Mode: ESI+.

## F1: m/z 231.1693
86.0957; 100 (C5H12N+) / 231.1702; 36 (C11H23N2O3+ (precursor)) / 162.9980; 22 / 109.0736; 16 / 229.1511; 12 / 118.0639; 11 (C8H8N+) / 186.0763; 10 / 148.0894; 9 / 151.0577; 9 / 204.0775; 9 / 211.1191; 9 / 190.8920; 6 / 155.0459; 5
-> Likely ValylIsoleucine, CCC(C)C(NC(=O)C(N)C(C)C)C(=O)O or a close isomer (C11H22N2O3, [M+H]+). Class: Carboxylic acids and derivatives. A better scan would help confirm this. Estimated probability 0.72. Eluted at 9.3 min.

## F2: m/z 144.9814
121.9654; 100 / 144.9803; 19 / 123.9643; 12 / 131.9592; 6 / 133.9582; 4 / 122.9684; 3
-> Likely inorganic or metal-containing ion. Estimated probability 0.80. Eluted at 9.3 min.

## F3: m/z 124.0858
124.0855; 100 (C6H10N3+ (precursor)) / 83.0588; 2 (C4H7N2+) / 107.0586; 2 (C6H7N2+) / 95.0503; 2 / 106.0228; 2 / 110.0715; 1 (C5H8N3+)
-> Tentative composition C6H10N3+. Estimated probability 0.64. Eluted at 9.4 min.

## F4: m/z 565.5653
310.3106; 100 (C20H40NO+) / 282.2788; 73 (C18H36NO+) / 565.5640; 61 / 299.3058; 41 (C18H39N2O+) / 327.3324; 32 / 281.2922; 26 (C18H37N2+) / 283.2814; 25 / 309.3283; 21 (C20H41N2+) / 311.3150; 19 / 328.3452; 6 / 547.5574; 3 / 300.3028; 3 / 138.0537; 2 / 525.3073; 2
-> Likely N-[2-(hexadecanoylamino)ethyl]octadecanamide, CCCCCCCCCCCCCCCCCC(=O)NCCNC(=O)CCCCCCCCCCCCCCC or a close isomer (C36H72N2O2, [M+H]+). Class: Fatty Acyls. Estimated probability 0.73. Eluted at 9.4 min.
Candidates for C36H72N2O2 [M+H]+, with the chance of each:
N-[2-(hexadecanoylamino)ethyl]octadecanamide, CCCCCCCCCCCCCCCCCC(=O)NCCNC(=O)CCCCCCCCCCCCCCC, p=0.73
something else, p=0.27

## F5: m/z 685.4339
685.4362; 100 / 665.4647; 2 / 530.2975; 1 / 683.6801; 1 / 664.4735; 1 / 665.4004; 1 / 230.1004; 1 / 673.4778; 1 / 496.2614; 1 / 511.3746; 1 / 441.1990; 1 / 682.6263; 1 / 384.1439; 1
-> Tentative composition C42H63NaO4P+. Another ion of the same compound would help confirm this. Eluted at 9.5 min.

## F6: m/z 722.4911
495.2661; 100 (C30H40O4P+) / 685.4353; 81 / 663.4542; 78 (C42H64O4P+) / 439.2051; 62 (C26H32O4P+) / 664.4593; 39 / 607.3870; 35 (C38H56O4P+) / 686.4358; 30 / 383.1349; 26 / 327.0764; 24 / 496.2814; 22 / 551.3282; 20 (C34H48O4P+) / 251.0454; 12 (C12H12O4P+) / 608.3909; 9 / 665.4483; 9 / 552.3370; 9 / 440.2115; 7 / 240.9931; 6 / 147.1174; 5 (C11H15+) / 440.1628; 4 (C24H27NO5P+) / 328.0797; 4 / 645.0751; 4 / 384.1443; 4 / 664.5321; 4 / 687.4347; 4 / 346.1483; 4 / 441.2015; 4 / 720.4982; 4 / 344.9743; 3
-> Tentative composition C44H69NO5P+. Estimated probability 0.58. Eluted at 9.6 min.

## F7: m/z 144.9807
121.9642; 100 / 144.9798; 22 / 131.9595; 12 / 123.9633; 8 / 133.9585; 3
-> Likely inorganic or metal-containing ion. Estimated probability 0.80. Eluted at 9.6 min.

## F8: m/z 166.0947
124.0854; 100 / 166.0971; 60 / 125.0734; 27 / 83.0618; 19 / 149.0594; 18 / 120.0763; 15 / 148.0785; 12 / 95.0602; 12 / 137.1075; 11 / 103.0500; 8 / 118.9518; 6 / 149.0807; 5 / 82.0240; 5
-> By mass alone: 83.0618 C4H7N2+. Formula: undetermined. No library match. Eluted at 9.8 min.

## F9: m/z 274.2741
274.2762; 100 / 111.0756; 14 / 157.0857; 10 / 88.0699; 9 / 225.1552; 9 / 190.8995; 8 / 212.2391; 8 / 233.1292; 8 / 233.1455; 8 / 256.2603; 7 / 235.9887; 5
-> Likely formula C16H35NO2 ([M+H]+, ion C16H36NO2+). Eluted at 9.8 min.

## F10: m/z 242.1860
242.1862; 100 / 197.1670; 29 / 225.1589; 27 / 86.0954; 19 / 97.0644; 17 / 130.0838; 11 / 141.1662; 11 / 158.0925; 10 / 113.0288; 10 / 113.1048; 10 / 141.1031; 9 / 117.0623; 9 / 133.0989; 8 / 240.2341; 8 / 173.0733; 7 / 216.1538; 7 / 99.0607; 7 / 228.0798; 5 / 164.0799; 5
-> Tentative composition C12H24N3O2+. A better scan would help confirm this. Eluted at 9.8 min.

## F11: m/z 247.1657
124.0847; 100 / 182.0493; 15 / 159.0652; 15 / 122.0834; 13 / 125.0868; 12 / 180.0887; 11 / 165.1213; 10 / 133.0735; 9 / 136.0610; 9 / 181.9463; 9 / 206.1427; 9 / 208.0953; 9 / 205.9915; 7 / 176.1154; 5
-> Composition C12H19N6+; not identified further. A better scan would help confirm this. Some main peaks are unassigned, so the spectrum may be mixed. Eluted at 9.9 min.

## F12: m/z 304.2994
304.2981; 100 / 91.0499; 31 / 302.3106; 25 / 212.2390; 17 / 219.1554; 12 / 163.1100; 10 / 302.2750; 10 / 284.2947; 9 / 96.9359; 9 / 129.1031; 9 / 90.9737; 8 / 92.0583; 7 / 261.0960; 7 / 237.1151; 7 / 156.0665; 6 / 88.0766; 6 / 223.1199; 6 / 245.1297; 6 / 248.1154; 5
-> Tentative composition C21H38N+. Eluted at 10.0 min.

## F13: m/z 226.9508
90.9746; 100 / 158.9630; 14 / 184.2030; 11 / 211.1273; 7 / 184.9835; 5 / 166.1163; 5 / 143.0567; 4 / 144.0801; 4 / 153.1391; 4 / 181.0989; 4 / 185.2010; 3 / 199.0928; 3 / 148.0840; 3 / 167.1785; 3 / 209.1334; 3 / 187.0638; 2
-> Likely salt cluster ion: C3H3O6Na4+. Estimated probability 0.97. Eluted at 10.0 min.

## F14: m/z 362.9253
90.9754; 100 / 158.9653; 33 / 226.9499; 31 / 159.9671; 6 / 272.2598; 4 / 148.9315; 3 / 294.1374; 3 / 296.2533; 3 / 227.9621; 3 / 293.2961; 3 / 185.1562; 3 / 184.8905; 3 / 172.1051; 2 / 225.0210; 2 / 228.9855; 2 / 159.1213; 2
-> Likely inorganic or metal-containing ion. Estimated probability 0.80. Eluted at 10.0 min.

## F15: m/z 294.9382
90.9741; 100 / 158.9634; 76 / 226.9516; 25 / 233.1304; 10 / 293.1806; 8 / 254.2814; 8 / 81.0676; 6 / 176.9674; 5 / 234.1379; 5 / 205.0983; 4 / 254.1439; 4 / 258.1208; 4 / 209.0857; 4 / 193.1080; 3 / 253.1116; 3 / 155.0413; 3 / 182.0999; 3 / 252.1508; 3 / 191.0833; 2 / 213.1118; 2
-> Likely inorganic or metal-containing ion. Estimated probability 0.80. Eluted at 10.0 min.

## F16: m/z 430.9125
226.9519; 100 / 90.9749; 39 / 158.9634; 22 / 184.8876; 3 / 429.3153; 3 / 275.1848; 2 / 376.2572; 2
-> Likely inorganic or metal-containing ion. Estimated probability 0.80. Eluted at 10.0 min.

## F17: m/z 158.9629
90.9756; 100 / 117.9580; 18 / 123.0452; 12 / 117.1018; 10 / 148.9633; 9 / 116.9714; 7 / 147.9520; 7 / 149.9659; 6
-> Likely inorganic or metal-containing ion. Estimated probability 0.80. Eluted at 10.0 min.

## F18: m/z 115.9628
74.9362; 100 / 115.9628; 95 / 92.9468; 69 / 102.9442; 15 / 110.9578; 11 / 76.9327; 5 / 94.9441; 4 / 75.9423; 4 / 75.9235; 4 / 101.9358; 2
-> Likely inorganic or metal-containing ion. Estimated probability 0.80. Eluted at 10.0 min.

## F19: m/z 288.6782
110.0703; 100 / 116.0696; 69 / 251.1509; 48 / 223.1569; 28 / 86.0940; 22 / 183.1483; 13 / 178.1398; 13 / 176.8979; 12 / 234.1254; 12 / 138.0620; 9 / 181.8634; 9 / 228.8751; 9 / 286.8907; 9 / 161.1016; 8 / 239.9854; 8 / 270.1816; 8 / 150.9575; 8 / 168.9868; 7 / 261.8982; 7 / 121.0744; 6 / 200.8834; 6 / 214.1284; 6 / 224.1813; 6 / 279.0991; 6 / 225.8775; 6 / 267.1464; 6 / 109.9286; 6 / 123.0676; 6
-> Formula: undetermined. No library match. Eluted at 10.0 min.

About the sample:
Organism or sample type: Escherichia coli
MS platform: maXis 4G
Study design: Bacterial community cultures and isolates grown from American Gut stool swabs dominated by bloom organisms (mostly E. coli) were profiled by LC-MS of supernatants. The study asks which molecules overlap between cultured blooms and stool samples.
Extract: solid-phase extraction, methanol eluate
Medium: tryptic soy broth
Material: culture supernatant
Study: AMG Bloom Attack
Accession: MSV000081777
